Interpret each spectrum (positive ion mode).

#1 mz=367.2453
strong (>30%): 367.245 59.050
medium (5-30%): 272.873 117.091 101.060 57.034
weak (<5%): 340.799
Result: By mass alone: 117.091 C6H13O2+, 101.060 C5H9O2+, 59.050 C3H7O+. Tentative formulas, best first: C19H36NaO5+ (65% of fragment height). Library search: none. Retention time: 8.7 min.

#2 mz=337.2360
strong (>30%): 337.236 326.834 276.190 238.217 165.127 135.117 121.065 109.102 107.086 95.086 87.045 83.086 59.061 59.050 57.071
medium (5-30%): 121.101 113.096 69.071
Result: Tentative composition C20H33O4+. This spectrum alone may not be enough to confirm it. Retention time: 8.7 min.
Peak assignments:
- m/z 57.071 C4H9+
- m/z 59.050 C3H7O+
- m/z 69.071 C5H9+
- m/z 83.086 C6H11+
- m/z 87.045 C4H7O2+
- m/z 95.086 C7H11+
- m/z 107.086 C8H11+
- m/z 109.102 C8H13+
- m/z 113.096 C7H13O+
- m/z 121.065 C8H9O+
- m/z 121.101 C9H13+
- m/z 135.117 C10H15+
- m/z 165.127 C11H17O+ (loss of C9H16O3)
- m/z 337.236 precursor

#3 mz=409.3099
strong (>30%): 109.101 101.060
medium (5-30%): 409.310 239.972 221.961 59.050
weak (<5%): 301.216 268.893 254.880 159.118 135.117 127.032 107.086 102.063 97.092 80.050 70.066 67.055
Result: Tentative composition C28H41O2+. Retention time: 6.1 min.
Peak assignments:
- m/z 59.050 C3H7O+
- m/z 67.055 C5H7+
- m/z 101.060 C5H9O2+
- m/z 109.101 C8H13+
- m/z 409.310 precursor

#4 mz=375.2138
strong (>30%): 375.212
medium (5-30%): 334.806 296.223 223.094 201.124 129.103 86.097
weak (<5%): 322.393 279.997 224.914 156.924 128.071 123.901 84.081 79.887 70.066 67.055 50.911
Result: By mass alone: 129.103 C6H13N2O+, 128.071 C6H10NO2+, 86.097 C5H12N+, 84.081 C5H10N+, 70.066 C4H8N+, 67.055 C5H7+. Tentative formulas, best first: C18H27N6O3+ (53% of fragment height). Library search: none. Retention time: 6.7 min.

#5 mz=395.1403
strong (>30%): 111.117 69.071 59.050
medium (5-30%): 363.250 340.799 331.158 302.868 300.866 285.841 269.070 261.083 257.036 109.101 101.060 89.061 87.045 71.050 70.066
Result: By mass alone: 111.117 C8H15+, 109.101 C8H13+, 101.060 C5H9O2+, 89.061 C4H9O2+, 87.045 C4H7O2+, 71.050 C4H7O+, 70.066 C4H8N+, 69.071 C5H9+. No formula scored well. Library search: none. Retention time: 8.5 min.

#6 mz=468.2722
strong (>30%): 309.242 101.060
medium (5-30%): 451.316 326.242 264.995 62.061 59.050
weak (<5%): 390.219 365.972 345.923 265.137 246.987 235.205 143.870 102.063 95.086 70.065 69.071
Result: Tentative composition C21H43NO8P+. Class: Glycerophospholipids. Retention time: 6.4 min.
Peak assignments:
- m/z 59.050 C3H7O+
- m/z 62.061 C2H8NO+
- m/z 101.060 C5H9O2+

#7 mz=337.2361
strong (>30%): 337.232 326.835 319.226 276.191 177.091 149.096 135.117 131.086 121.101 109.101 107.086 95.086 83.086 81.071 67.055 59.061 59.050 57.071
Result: Losses from the precursor: H2O to 319.226. By mass alone: 149.096 C10H13O+, 135.117 C10H15+, 131.086 C10H11+, 121.101 C9H13+, 109.101 C8H13+, 107.086 C8H11+, 95.086 C7H11+, 83.086 C6H11+, 81.071 C6H9+, 57.071 C4H9+. No formula scored well. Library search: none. Retention time: 7.2 min.

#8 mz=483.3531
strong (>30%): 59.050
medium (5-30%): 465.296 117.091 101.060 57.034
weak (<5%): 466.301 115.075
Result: [M+H]+ of C24H50O9; best candidate, uncertain: PPG (8), CC(O)COC(C)COC(C)COC(C)COC(C)COC(C)COC(C)COC(C)CO. Class: Organooxygen compounds. Retention time: 7.0 min.
Chance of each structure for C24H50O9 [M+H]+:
- PPG (8), CC(O)COC(C)COC(C)COC(C)COC(C)COC(C)COC(C)COC(C)CO (0.57)
- none of these (0.43)
Peak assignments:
- m/z 57.034 C3H5O+
- m/z 59.050 C3H7O+
- m/z 101.060 C5H9O2+
- m/z 117.091 C6H13O2+

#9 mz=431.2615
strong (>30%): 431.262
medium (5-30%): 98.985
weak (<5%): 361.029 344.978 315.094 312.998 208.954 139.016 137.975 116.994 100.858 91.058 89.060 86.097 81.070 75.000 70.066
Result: Tentative composition C20H40NaO8+. This ion alone may not settle the call. Retention time: 7.8 min.
Peak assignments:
- m/z 81.070 C6H9+
- m/z 431.262 precursor

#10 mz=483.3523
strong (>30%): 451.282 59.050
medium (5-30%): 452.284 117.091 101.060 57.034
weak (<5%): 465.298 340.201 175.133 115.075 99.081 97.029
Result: [M+H]+ of C24H50O9; best candidate, uncertain: PPG (8), CC(O)COC(C)COC(C)COC(C)COC(C)COC(C)COC(C)COC(C)CO. Class: Organooxygen compounds. Retention time: 7.9 min.
Chance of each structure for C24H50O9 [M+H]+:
- PPG (8), CC(O)COC(C)COC(C)COC(C)COC(C)COC(C)COC(C)COC(C)CO (0.57)
- none of these (0.43)
Peak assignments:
- m/z 57.034 C3H5O+
- m/z 59.050 C3H7O+
- m/z 101.060 C5H9O2+
- m/z 115.075 C6H11O2+
- m/z 117.091 C6H13O2+

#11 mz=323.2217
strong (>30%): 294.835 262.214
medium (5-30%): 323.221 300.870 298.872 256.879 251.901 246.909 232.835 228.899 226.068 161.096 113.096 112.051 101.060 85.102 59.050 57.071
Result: Tentative composition C19H31O4+. This ion alone may not settle the call. Retention time: 8.4 min.

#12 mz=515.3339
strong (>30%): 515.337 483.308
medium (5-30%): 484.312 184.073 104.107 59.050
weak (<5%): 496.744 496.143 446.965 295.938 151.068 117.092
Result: Losses from the precursor: CH4O to 483.308. By mass alone: 104.107 C5H14NO+, 59.050 C3H7O+. No formula scored well. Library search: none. Retention time: 8.7 min.

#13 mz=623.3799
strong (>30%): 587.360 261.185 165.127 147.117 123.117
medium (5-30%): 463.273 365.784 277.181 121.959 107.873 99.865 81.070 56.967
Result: Losses from the precursor: 2 H2O to 587.360. By mass alone: 147.117 C11H15+, 123.117 C9H15+, 81.070 C6H9+. Tentative formulas, best first: C34H55O10+ (69% of fragment height). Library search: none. Retention time: 7.3 min.

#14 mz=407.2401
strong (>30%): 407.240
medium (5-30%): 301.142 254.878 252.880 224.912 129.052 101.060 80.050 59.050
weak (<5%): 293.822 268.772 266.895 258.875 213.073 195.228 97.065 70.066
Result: By mass alone: 101.060 C5H9O2+, 80.050 C5H6N+, 70.066 C4H8N+. No formula scored well. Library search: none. Retention time: 8.4 min.

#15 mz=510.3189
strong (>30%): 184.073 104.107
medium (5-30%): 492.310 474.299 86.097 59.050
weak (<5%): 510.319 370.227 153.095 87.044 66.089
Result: Tentatively the lipid LPC 16:1;O (C24H48NO8P, [M+H]+). Retention time: 7.5 min.
Peak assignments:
- m/z 59.050 C3H7O+
- m/z 86.097 C5H12N+
- m/z 104.107 C5H14NO+
- m/z 184.073 C5H15NO4P+
- m/z 474.299 C24H45NO6P+ (loss of 2 H2O)
- m/z 492.310 C24H47NO7P+ (loss of H2O)
- m/z 510.319 precursor

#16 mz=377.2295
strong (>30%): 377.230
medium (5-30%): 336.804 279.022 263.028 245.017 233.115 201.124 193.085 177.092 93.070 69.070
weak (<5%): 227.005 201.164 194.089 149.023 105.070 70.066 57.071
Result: By mass alone: 105.070 C8H9+, 93.070 C7H9+, 70.066 C4H8N+, 69.070 C5H9+, 57.071 C4H9+. No formula scored well. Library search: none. Retention time: 8.4 min.

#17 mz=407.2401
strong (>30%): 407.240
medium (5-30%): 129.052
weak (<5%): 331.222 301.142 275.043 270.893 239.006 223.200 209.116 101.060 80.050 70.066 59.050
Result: By mass alone: 101.060 C5H9O2+, 80.050 C5H6N+, 70.066 C4H8N+, 59.050 C3H7O+. No formula scored well. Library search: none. Retention time: 6.7 min.

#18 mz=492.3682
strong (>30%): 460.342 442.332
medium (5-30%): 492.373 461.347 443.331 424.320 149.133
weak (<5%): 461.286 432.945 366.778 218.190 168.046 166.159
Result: Tentative composition C29H50NO5+. Retention time: 8.5 min.

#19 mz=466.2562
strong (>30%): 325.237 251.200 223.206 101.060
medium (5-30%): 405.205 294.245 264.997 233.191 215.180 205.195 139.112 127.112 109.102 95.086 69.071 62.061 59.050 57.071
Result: Tentative composition C21H41NO8P+. Class: Glycerophospholipids. Retention time: 6.5 min.
Peak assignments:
- m/z 57.071 C4H9+
- m/z 59.050 C3H7O+
- m/z 62.061 C2H8NO+
- m/z 69.071 C5H9+
- m/z 95.086 C7H11+
- m/z 101.060 C5H9O2+
- m/z 109.102 C8H13+
- m/z 127.112 C8H15O+
- m/z 139.112 C9H15O+
- m/z 205.195 C15H25+
- m/z 215.180 C16H23+
- m/z 223.206 C15H27O+
- m/z 233.191 C16H25O+
- m/z 294.245 C18H32NO2+ (loss of C3H9O6P)
- m/z 325.237 C19H33O4+ (loss of C2H8NO4P)
- m/z 405.205 C19H34O7P+ (loss of C2H7NO)

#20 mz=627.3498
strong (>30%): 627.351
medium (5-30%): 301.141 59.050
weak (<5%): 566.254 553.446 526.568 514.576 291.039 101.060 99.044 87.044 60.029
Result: By mass alone: 101.060 C5H9O2+, 99.044 C5H7O2+, 87.044 C4H7O2+. No formula scored well. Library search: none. Retention time: 7.4 min.

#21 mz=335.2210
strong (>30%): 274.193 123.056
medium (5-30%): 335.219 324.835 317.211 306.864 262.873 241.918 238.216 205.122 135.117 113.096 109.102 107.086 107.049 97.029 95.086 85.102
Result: Losses from the precursor: H2O to 317.211. By mass alone: 135.117 C10H15+, 123.056 C6H7N2O+, 113.096 C7H13O+, 109.102 C8H13+, 107.086 C8H11+, 107.049 C7H7O+, 97.029 C5H5O2+, 95.086 C7H11+, 85.102 C6H13+. No formula scored well. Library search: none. Retention time: 6.8 min.

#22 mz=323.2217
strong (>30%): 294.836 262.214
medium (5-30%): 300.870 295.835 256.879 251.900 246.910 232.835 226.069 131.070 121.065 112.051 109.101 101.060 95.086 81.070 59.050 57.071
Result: By mass alone: 131.070 C6H11O3+, 121.065 C8H9O+, 112.051 C4H6N3O+, 109.101 C8H13+, 101.060 C5H9O2+, 95.086 C7H11+, 81.070 C6H9+, 59.050 C3H7O+, 57.071 C4H9+. No formula scored well. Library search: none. Retention time: 6.3 min.

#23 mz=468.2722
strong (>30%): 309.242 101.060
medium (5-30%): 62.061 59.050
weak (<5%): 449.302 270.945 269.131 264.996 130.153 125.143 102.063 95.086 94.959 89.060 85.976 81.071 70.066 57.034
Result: Tentative composition C21H43NO8P+. Class: Glycerophospholipids. Retention time: 6.9 min.
Peak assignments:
- m/z 59.050 C3H7O+
- m/z 62.061 C2H8NO+
- m/z 101.060 C5H9O2+
- m/z 309.242 C19H33O3+ (loss of C2H10NO5P)

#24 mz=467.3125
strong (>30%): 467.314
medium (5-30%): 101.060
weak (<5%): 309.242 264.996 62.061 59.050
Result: By mass alone: 101.060 C5H9O2+, 62.061 C2H8NO+. No formula scored well. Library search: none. Retention time: 7.3 min.

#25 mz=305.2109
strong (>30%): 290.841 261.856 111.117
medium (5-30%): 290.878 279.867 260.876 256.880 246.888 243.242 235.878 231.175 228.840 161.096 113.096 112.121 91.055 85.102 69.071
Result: Ion C19H29O3+, likely [M+H]+ of C19H28O3; structure open. Retention time: 8.4 min.

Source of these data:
Species: Bathymodiolus azoricus
Mass spectrometer: Q Exactive
Preparation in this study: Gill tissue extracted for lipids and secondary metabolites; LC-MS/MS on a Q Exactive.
Material: gill tissue
Dataset: Bathymodiolus comp
Tags: metabolomics
